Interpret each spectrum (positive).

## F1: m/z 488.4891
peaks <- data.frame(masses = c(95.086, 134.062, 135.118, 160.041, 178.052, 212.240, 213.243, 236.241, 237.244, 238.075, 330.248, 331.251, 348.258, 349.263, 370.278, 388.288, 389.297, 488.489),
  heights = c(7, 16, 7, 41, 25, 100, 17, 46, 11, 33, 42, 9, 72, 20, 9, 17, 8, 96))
Small ions: 95.086 C7H11+. No confident formula. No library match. Retention 12.2 min.

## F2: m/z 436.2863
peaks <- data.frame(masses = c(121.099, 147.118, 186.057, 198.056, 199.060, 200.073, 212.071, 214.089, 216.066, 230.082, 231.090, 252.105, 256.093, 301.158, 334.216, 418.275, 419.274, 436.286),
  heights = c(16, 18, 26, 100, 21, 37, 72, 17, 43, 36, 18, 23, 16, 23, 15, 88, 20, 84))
Losses from the precursor: H2O to 418.275. No confident formula. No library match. Retention 11.9 min.

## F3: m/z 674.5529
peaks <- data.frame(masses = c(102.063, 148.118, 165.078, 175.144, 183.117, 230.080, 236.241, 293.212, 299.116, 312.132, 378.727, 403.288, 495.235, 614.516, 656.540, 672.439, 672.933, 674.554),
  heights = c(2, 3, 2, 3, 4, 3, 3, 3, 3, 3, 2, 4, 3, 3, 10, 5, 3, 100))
Losses from the precursor: H2O to 656.540. No confident formula. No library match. Retention 11.9 min.

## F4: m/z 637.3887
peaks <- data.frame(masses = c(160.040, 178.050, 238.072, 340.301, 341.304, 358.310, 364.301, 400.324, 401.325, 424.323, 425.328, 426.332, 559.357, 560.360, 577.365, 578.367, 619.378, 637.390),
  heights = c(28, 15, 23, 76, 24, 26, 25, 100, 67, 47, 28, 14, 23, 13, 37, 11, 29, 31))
Losses from the precursor: H2O to 619.378, C2H4O2 to 577.365. No confident formula. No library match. Retention 12.0 min.

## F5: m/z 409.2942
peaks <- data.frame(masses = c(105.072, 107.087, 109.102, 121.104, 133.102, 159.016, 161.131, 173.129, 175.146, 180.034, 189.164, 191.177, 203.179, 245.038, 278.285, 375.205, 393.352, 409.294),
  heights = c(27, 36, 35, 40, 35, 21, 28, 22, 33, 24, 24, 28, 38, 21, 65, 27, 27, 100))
Tentative composition C24H41O5+. Some main peaks are unassigned, so the spectrum may be mixed. Retention 11.9 min.

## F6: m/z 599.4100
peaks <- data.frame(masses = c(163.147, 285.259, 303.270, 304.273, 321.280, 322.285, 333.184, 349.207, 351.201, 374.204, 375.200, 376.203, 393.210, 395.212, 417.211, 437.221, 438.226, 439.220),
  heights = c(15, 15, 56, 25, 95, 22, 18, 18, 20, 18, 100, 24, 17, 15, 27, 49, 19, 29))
Small ions: 163.147 C12H19+. No confident formula. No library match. Retention 11.9 min.

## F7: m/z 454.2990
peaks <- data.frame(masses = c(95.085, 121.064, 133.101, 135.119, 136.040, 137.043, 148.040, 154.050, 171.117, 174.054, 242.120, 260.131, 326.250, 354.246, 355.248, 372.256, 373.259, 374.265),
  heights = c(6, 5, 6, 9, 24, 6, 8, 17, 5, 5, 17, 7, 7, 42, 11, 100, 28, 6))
Small ions: 171.117 C13H15+, 133.101 C10H13+, 95.085 C7H11+. Candidate ion formulas, none certain: C25H44NO4S+ (85% of fragment height). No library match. Retention 12.1 min.

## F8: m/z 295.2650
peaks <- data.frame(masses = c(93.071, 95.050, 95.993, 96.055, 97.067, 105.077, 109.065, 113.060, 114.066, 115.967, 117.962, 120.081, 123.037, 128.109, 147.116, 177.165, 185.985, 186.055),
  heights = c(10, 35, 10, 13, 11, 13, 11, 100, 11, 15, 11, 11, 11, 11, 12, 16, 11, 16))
Small ions: 113.060 C6H9O2+, 109.065 C7H9O+. No confident formula. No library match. Retention 12.0 min.

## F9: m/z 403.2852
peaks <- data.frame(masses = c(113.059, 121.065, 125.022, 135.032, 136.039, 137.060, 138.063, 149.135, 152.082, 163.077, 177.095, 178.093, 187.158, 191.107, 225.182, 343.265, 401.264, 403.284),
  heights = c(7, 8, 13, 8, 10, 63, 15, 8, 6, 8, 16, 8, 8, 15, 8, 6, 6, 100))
Small ions: 121.065 C8H9O+. No confident formula. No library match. Retention 12.3 min.

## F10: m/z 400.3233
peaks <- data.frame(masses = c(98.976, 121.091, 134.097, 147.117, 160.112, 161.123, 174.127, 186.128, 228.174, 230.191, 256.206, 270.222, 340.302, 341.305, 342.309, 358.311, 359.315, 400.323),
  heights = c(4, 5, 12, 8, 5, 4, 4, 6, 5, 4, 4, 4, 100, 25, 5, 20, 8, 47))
Losses from the precursor: C2H2O to 358.311, C2H4O2 to 340.302. Small ions: 147.117 C11H15+. Candidate ion formulas, none certain: C23H46NO2S+ (52% of fragment height). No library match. Retention 11.7 min.

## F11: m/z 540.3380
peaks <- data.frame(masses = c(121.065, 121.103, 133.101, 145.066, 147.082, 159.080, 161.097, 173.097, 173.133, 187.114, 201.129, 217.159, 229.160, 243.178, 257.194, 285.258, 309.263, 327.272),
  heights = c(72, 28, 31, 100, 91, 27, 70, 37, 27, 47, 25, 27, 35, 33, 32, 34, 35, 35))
Small ions: 133.101 C10H13+, 121.065 C8H9O+. No confident formula. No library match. Retention 12.3 min.

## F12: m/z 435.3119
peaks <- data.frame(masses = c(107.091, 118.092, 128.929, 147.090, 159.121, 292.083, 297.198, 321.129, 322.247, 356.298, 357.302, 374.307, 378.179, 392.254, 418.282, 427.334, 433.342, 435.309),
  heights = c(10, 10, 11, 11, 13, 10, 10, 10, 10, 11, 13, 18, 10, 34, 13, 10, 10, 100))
No confident formula. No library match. Retention 12.1 min.

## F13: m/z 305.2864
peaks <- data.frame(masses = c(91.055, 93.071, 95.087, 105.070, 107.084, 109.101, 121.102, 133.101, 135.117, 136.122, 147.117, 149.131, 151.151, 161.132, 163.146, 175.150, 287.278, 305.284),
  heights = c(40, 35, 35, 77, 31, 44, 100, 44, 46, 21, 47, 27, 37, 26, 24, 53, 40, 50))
Small ions: 105.070 C8H9+. No confident formula. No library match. Retention 11.7 min.

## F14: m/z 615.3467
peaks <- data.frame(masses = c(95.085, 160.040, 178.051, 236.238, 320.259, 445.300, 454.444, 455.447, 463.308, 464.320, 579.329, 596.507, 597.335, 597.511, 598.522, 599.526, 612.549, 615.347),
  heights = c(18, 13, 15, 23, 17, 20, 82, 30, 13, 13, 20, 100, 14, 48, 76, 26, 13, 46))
Losses from the precursor: H2O to 597.335. Small ions: 95.085 C7H11+. No confident formula. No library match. Retention 12.3 min.

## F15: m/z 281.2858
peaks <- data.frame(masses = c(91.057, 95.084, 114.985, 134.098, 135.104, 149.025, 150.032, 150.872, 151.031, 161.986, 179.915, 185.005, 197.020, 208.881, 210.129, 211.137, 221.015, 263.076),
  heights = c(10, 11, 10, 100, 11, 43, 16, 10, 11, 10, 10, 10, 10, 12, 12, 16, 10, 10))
No confident formula. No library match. Retention 12.3 min.

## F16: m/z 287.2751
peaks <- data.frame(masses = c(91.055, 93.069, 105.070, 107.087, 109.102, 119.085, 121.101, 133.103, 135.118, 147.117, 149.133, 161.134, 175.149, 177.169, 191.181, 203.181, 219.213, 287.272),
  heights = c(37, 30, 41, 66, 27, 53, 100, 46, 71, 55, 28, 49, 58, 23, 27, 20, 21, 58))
Losses from the precursor: C5H8 to 219.213. Small ions: 119.085 C9H11+, 105.070 C8H9+, 91.055 C7H7+. No confident formula. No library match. Retention 11.6 min.

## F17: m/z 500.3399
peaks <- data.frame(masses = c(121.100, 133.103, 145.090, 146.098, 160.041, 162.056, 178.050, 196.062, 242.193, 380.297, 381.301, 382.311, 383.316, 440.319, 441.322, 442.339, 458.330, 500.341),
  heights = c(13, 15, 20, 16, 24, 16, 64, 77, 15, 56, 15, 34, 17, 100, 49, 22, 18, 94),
  ion = c("C9H13+", "C7H17S+", NA, "C7H16NS+", NA, NA, NA, "C6H14NO4S+", "C14H28NS+", "C23H42NOS+", NA, NA, NA, "C25H46NO3S+ loss of C2H4O2", NA, NA, "C25H48NO4S+ loss of C2H2O", "C27H50NO5S+ (precursor)"))
Tentative composition C27H50NO5S+. Class: Steroids and steroid derivatives. (p = 0.68). Retention 11.9 min.

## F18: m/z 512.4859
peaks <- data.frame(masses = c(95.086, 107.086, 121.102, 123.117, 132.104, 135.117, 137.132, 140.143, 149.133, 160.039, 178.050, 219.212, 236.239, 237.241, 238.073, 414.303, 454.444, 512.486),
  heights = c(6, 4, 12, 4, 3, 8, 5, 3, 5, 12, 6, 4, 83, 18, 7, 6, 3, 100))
Small ions: 137.132 C10H17+, 135.117 C10H15+, 95.086 C7H11+. No confident formula. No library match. Retention 12.0 min.

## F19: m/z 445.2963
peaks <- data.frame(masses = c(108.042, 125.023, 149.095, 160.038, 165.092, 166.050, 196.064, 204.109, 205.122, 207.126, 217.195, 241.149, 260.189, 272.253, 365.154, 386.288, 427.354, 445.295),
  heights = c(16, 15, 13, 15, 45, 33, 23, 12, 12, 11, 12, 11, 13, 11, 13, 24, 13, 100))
Small ions: 125.023 C6H5O3+. No confident formula. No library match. Retention 12.1 min.

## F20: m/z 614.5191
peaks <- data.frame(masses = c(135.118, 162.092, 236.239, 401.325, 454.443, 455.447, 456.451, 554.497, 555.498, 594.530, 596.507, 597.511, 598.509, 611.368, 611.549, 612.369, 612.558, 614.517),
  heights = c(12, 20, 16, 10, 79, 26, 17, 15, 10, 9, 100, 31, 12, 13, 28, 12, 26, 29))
Losses from the precursor: H2O to 596.507, C2H4O2 to 554.497. No confident formula. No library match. Retention 12.0 min.

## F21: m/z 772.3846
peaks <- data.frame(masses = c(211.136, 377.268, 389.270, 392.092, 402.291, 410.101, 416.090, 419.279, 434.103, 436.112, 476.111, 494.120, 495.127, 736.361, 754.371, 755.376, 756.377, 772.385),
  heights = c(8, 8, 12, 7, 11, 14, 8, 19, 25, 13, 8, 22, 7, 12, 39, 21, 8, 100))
Losses from the precursor: H2O to 754.371, 2 H2O to 736.361. No confident formula. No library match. Retention 11.7 min.

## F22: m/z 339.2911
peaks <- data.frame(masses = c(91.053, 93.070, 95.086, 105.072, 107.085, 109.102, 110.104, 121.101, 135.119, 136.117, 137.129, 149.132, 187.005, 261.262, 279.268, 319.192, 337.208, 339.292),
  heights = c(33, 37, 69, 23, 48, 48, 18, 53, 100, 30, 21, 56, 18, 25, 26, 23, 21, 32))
Losses from the precursor: C2H4O2 to 279.268. Small ions: 149.132 C11H17+, 121.101 C9H13+, 109.102 C8H13+, 107.085 C8H11+, 95.086 C7H11+, 93.070 C7H9+. No confident formula. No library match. Retention 11.8 min.

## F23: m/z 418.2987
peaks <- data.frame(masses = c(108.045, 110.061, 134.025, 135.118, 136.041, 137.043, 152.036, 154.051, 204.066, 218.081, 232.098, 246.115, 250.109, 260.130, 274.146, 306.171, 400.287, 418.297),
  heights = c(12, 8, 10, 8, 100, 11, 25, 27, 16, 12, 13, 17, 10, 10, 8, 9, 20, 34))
Losses from the precursor: H2O to 400.287. No confident formula. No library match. Retention 12.3 min.

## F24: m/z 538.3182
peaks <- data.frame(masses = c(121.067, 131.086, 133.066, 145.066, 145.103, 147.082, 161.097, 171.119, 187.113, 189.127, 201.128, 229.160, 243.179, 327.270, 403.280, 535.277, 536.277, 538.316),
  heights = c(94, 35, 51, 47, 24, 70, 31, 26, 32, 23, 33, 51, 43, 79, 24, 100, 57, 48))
Small ions: 131.086 C10H11+. No confident formula. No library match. Retention 12.3 min.

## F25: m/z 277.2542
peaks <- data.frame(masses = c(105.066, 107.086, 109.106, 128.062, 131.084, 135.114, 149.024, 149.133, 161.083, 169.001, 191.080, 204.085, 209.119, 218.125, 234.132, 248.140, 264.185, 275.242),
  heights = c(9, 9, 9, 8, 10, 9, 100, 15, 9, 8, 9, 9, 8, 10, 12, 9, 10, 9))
No confident formula. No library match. Retention 11.8 min.

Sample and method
Listed for the study as a whole: Homo sapiens, Rattus norvegicus
Instrument: maXis
Preparation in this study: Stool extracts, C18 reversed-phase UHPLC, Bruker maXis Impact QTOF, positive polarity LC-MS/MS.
Material: stool
Method: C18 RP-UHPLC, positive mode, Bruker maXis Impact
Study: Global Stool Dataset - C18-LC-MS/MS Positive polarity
Keywords: Stool
